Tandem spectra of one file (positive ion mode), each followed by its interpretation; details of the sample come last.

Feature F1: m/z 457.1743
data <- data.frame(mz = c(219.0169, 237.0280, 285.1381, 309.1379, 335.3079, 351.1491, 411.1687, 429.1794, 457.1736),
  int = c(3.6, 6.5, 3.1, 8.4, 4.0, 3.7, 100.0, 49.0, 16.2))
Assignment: Precursor loses CO to 429.1794, CH2O2 to 411.1687. No formula scored well. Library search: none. RT 4.8 min.

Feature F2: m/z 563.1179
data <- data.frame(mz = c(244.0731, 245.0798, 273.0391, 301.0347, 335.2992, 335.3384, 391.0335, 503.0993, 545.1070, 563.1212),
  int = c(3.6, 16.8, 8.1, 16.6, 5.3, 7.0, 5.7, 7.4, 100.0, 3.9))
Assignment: C29H23O12+; most likely C29H22O12 as [M+H]+. No structure assigned. RT 4.8 min.
Assigned peaks: 245.0798 C14H13O4+ | 273.0391 C14H9O6+ | 301.0347 C15H9O7+ | 503.0993 C27H19O10+ loss of C2H4O2 | 545.1070 C29H21O11+ loss of H2O | 563.1212 C29H23O12+ (precursor)

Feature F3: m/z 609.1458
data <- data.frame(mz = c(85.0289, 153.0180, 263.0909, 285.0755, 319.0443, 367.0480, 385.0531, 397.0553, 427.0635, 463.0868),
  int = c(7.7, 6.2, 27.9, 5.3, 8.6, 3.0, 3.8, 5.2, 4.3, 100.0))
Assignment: Tentative composition C27H29O16+. A better scan would help confirm this. RT 4.8 min.
Assigned peaks: 85.0289 C4H5O2+ | 153.0180 C7H5O4+ | 263.0909 C14H15O5+ | 285.0755 C16H13O5+ | 319.0443 C15H11O8+ | 397.0553 C20H13O9+ | 463.0868 C21H19O12+

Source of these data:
Species: Levisticum officinale
Acquired on: Orbitrap Fusion
Study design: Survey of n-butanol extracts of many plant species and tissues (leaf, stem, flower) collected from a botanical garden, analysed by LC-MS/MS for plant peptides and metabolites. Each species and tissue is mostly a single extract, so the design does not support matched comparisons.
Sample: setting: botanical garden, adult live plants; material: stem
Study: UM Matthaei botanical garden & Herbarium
